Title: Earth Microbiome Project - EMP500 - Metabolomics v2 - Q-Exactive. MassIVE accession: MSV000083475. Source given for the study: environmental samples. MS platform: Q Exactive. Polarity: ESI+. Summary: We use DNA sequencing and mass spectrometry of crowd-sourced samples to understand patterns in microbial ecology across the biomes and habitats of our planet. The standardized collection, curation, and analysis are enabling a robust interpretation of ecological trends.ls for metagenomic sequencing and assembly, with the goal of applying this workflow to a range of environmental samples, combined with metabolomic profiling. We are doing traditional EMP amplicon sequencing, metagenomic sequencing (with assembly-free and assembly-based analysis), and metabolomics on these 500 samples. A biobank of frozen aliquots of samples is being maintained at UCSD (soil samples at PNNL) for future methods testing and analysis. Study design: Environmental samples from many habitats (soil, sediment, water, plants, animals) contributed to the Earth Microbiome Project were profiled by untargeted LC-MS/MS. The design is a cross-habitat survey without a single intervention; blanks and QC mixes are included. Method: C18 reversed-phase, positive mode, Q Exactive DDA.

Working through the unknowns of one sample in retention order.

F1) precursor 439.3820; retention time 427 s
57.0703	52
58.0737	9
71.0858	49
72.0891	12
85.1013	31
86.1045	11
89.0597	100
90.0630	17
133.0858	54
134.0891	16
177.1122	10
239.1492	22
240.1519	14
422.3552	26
Likely formula C23H48O6 ([M+NH4]+, ion C23H52NO6+). Class: Organooxygen compounds. The selected precursor is its M+1 isotope peak.

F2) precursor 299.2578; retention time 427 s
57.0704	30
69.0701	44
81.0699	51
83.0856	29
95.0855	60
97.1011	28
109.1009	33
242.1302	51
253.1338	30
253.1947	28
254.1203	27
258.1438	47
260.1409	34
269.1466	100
Likely formula C18H34O3 ([M+H]+, ion C18H35O3+).
Peaks:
- 57.0704 C4H9+
- 69.0701 C5H9+
- 81.0699 C6H9+
- 83.0856 C6H11+
- 95.0855 C7H11+
- 97.1011 C7H13+
- 109.1009 C8H13+

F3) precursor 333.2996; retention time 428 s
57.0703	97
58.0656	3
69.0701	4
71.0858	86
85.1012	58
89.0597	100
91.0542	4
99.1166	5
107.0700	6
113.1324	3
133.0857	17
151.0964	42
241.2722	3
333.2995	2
Tentatively 2-[2-(2-tridecoxyethoxy)ethoxy]ethanol, CCCCCCCCCCCCCOCCOCCOCCO or a related isomer (C19H40O4, [M+H]+). Class: Organooxygen compounds.
Candidates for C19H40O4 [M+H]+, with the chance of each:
- 2-[2-(2-tridecoxyethoxy)ethoxy]ethanol, CCCCCCCCCCCCCOCCOCCOCCO, p=64%
- 2-[2-[2-(11-methyldodecoxy)ethoxy]ethoxy]ethanol, CC(C)CCCCCCCCCCOCCOCCOCCO, p=4%
- other, p=32%
Peaks:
- 57.0703 C4H9+
- 71.0858 C5H11+
- 85.1012 C6H13+
- 91.0542 C7H7+
- 99.1166 C7H15+
- 107.0700 C4H11O3+
- 151.0964 C6H15O4+
- 333.2995 precursor

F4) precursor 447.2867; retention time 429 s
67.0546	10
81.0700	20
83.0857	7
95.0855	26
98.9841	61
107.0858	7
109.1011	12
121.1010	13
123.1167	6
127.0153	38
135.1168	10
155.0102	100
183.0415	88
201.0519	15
Best ion formula, uncertain: C28H40NaO3+. Another ion of the same compound would help confirm this.
Peaks:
- 67.0546 C5H7+
- 81.0700 C6H9+
- 83.0857 C6H11+
- 95.0855 C7H11+
- 107.0858 C8H11+
- 109.1011 C8H13+
- 123.1167 C9H15+
- 127.0153 C7H4NaO+
- 135.1168 C10H15+
- 183.0415 C10H8NaO2+
- 201.0519 C10H10NaO3+

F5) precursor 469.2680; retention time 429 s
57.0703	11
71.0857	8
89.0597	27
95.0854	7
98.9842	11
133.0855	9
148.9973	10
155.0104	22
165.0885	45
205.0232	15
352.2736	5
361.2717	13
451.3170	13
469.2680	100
By mass alone: 133.0855 C6H13O3+, 95.0854 C7H11+, 89.0597 C4H9O2+, 71.0857 C5H11+, 57.0703 C4H9+. Often a marker: 133.0855 (polyethylene glycol unit), 89.0597 (polyethylene glycol unit); isomers are possible.

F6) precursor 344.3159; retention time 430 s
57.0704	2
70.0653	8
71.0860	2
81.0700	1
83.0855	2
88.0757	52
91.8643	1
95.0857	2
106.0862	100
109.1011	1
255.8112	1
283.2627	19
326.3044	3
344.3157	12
[M+H]+ of C20H41NO3; probably N,N-bis(2-hydroxyethyl)hexadecanamide, CCCCCCCCCCCCCCCC(=O)N(CCO)CCO or a near isomer. Class: Fatty Acyls.
Candidates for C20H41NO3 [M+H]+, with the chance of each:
- N,N-bis(2-hydroxyethyl)hexadecanamide, CCCCCCCCCCCCCCCC(=O)N(CCO)CCO, p=77%
- other, p=23%
Peaks:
- 70.0653 C4H8N+
- 88.0757 C4H10NO+
- 106.0862 C4H12NO2+
- 283.2627 C18H35O2+ loss of C2H7NO
- 344.3157 precursor

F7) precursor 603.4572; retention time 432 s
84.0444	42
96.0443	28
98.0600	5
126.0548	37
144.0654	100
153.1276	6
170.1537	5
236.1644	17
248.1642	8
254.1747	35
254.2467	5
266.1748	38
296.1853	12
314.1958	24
Best ion formula, uncertain: C32H63N2O8+.
Peaks:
- 84.0444 C4H6NO+
- 96.0443 C5H6NO+
- 98.0600 C5H8NO+
- 126.0548 C6H8NO2+
- 144.0654 C6H10NO3+
- 153.1276 C10H17O+
- 170.1537 C10H20NO+
- 236.1644 C14H22NO2+
- 248.1642 C15H22NO2+
- 254.1747 C14H24NO3+
- 254.2467 C16H32NO+
- 266.1748 C15H24NO3+
- 296.1853 C16H26NO4+
- 314.1958 C16H28NO5+

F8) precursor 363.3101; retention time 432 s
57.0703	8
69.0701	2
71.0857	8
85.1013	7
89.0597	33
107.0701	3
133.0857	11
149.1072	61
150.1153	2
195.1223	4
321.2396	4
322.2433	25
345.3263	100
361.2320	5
Ion formula C20H43O5+; adduct and structure open. Much of the strong signal is not assigned to this ion.
